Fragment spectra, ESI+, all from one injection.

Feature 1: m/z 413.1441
335.111/100;
275.091/96 = C15H15O5+ (loss of C4H10O5);
289.107/90 = C16H17O5+ (loss of C3H8O5);
363.107/88;
317.102/77 = C17H17O6+ (loss of C2H8O4);
229.122/68 = C15H17O2+ (loss of C4H8O8);
349.126/68;
271.096/68 = C16H15O4+ (loss of C3H10O6);
363.143/66;
317.138/64 = C18H21O5+ (loss of CH4O5);
217.086/63 = C13H13O3+ (loss of C6H12O7);
275.128/63 = C16H19O4+ (loss of C3H6O6);
247.097/61 = C14H15O4+ (loss of C5H10O6);
201.091/60 = C13H13O2+;
233.081/59 = C13H13O4+ (loss of C6H12O6);
245.117/59 = C15H17O3+ (loss of C4H8O7);
321.131/58;
229.085/58;
335.147/57;
257.117/56 = C16H17O3+ (loss of C3H8O7);
215.107/56 = C14H15O2+ (loss of C5H10O8);
257.080/56;
353.122/55;
261.112/54;
243.102/53 = C15H15O3+ (loss of C4H10O7);
219.101/53 = C13H15O3+ (loss of C6H10O7);
307.117/53;
203.107/53 = C13H15O2+
Likely formula C19H24O10 ([M+H]+, ion C19H25O10+). tR 4.6 min.

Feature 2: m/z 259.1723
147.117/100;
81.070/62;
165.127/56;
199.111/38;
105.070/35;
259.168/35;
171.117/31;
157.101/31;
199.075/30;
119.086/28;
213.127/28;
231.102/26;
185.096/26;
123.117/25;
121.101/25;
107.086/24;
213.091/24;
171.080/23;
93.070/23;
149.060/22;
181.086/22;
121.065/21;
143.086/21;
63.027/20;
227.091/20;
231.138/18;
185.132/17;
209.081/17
Tentative formulas, best first: C14H27O2S+ (score 0.16, explains 50%). Fragments with one fitting formula: 123.117 C9H15+, 81.070 C6H9+. tR 5.1 min.

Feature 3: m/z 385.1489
289.107/100;
307.117/97;
261.112/82 = C15H17O4+ (loss of C3H8O5);
335.112/76;
247.096/74 = C14H15O4+ (loss of C4H10O5);
349.212/74;
279.122/65;
275.091/64 = C15H15O5+ (loss of C3H10O4);
321.133/63;
229.086/63;
219.101/60 = C13H15O3+ (loss of C5H10O6);
201.091/55 = C13H13O2+ (loss of C5H12O7);
265.107/53;
293.101/51;
243.102/50 = C15H15O3+ (loss of C3H10O6);
367.137/50;
177.091/50 = C11H13O2+;
173.096/47 = C12H13O+;
191.070/45 = C11H11O3+ (loss of C7H14O6);
233.081/43 = C13H13O4+ (loss of C5H12O5);
175.075/42 = C11H11O2+;
231.101/42;
203.107/42 = C13H15O2+ (loss of C5H10O7);
109.065/41 = C7H9O+;
317.102/41 = C17H17O6+ (loss of CH8O3);
275.128/40 = C16H19O4+ (loss of C2H6O5);
349.127/40;
325.127/40
Likely formula C18H24O9 ([M+H]+, ion C18H25O9+). tR 4.7 min.

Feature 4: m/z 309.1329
309.132/100 = C16H21O6+ precursor;
291.215/85;
249.112/60 = C14H17O4+ (loss of C2H4O2);
231.101/57 = C14H15O3+ (loss of C2H6O3);
203.106/53 = C13H15O2+ (loss of C3H6O4);
189.091/49 = C12H13O2+ (loss of C4H8O4);
291.122/46 = C16H19O5+ (loss of H2O);
263.128/45 = C15H19O4+ (loss of CH2O2);
277.106/37;
161.096/37 = C11H13O+ (loss of C5H8O5);
217.086/33 = C13H13O3+ (loss of C3H8O3);
175.075/30 = C11H11O2+ (loss of C5H10O4);
217.122/29 = C14H17O2+ (loss of C2H4O4);
203.070/28 = C12H11O3+ (loss of C4H10O3);
245.117/28 = C15H17O3+ (loss of CH2O2 + H2O);
291.158/27;
235.097/25 = C13H15O4+ (loss of C3H6O2);
119.086/24 = C9H11+ (loss of C7H10O6);
259.096/24 = C15H15O4+ (loss of CH6O2);
221.117/23 = C13H17O3+ (loss of C3H4O3);
207.101/23 = C12H15O3+ (loss of C4H6O3);
159.117/22 = C12H15+ (loss of C4H6O6);
175.111/22 = C12H15O+ (loss of C4H6O5);
185.096/22 = C13H13O+ (loss of C3H8O5);
173.096/21 = C12H13O+ (loss of C4H8O5);
147.080/20 = C10H11O+ (loss of C6H10O5);
133.101/20 = C10H13+ (loss of C6H8O6);
205.122/18 = C13H17O2+ (loss of C3H4O4)
Likely formula C16H20O6 ([M+H]+, ion C16H21O6+). tR 5.3 min.

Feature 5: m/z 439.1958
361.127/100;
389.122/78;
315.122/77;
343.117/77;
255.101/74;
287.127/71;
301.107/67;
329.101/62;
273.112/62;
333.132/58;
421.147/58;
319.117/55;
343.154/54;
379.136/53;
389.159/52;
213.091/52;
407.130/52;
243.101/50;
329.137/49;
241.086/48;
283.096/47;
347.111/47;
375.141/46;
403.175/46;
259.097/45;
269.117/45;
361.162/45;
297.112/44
Ion formula probably C22H31O9+. Another ion of the same compound would help confirm this. tR 5.2 min.

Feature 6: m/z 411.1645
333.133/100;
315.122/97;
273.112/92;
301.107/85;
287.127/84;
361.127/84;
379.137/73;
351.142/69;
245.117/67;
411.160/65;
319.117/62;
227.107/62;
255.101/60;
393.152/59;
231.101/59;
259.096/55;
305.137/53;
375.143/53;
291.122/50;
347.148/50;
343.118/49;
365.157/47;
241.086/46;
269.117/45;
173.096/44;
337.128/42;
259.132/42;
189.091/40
Likely formula C20H26O9 ([M+H]+, ion C20H27O9+). tR 5.3 min.

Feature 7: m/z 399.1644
321.132/100;
303.123/85 = C17H19O5+ (loss of C2H8O4);
261.113/80 = C15H17O4+ (loss of C4H10O5);
349.127/78;
243.101/76;
307.117/74;
289.106/72;
275.127/61;
173.096/61 = C12H13O+;
335.148/58;
201.091/58 = C13H13O2+ (loss of C6H14O7);
215.107/54 = C14H15O2+ (loss of C5H12O7);
271.097/54 = C16H15O4+ (loss of C3H12O5);
229.086/54;
367.135/54;
233.117/54 = C14H17O3+ (loss of C5H10O6);
219.101/53 = C13H15O3+ (loss of C6H12O6);
247.096/47 = C14H15O4+ (loss of C5H12O5);
111.044/46 = C6H7O2+;
331.117/45;
203.106/45 = C13H15O2+ (loss of C6H12O7);
177.091/45 = C11H13O2+;
275.091/45;
205.086/44 = C12H13O3+ (loss of C7H14O6);
163.075/43 = C10H11O2+;
363.143/43;
231.101/42 = C14H15O3+ (loss of C5H12O6);
187.075/41 = C12H11O2+
Likely formula C19H26O9 ([M+H]+, ion C19H27O9+). tR 5.3 min.

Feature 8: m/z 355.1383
277.107/100 = C15H17O5+ (loss of C2H6O3);
217.086/84 = C13H13O3+ (loss of C4H10O5);
231.102/74 = C14H15O3+ (loss of C3H8O5);
323.112/67;
295.117/64;
259.096/63 = C15H15O4+ (loss of C2H8O4);
189.091/62 = C12H13O2+ (loss of C5H10O6);
305.101/56;
235.096/56 = C13H15O4+ (loss of C4H8O4);
245.081/54 = C14H13O4+ (loss of C3H10O4);
263.091/54;
249.112/54 = C14H17O4+ (loss of C3H6O4);
337.127/51;
355.136/50 = C17H23O8+ precursor;
203.106/49 = C13H15O2+ (loss of C4H8O6);
207.102/44 = C12H15O3+ (loss of C5H8O5);
277.143/44 = C16H21O4+ (loss of CH2O4);
217.122/43 = C14H17O2+ (loss of C3H6O6);
173.096/42 = C12H13O+ (loss of C5H10O7);
259.133/41 = C16H19O3+ (loss of CH4O5);
309.133/40;
263.128/40 = C15H19O4+ (loss of C2H4O4);
161.096/40 = C11H13O+ (loss of C6H10O7);
295.133/39;
291.122/39;
175.075/39 = C11H11O2+ (loss of C6H12O6);
203.070/36 = C12H11O3+ (loss of C5H12O5);
245.117/36
Likely formula C17H22O8 ([M+H]+, ion C17H23O8+). tR 5.4 min.

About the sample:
Source given for the study: environmental samples
Acquired on: QExactive+
Preparation in this study: Dried extracts redissolved in 50% aqueous methanol; C18 UHPLC, water/acetonitrile with 0.1% formic acid, 0.4 mL/min gradient; Q Exactive+ positive mode data-dependent MS/MS.
Treatment: DOM plus medium algal extract (15 ug)
Material: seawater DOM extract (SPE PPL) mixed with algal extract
Data set: DOM LCMS Interlab Ring Trial - Lab 9
Repository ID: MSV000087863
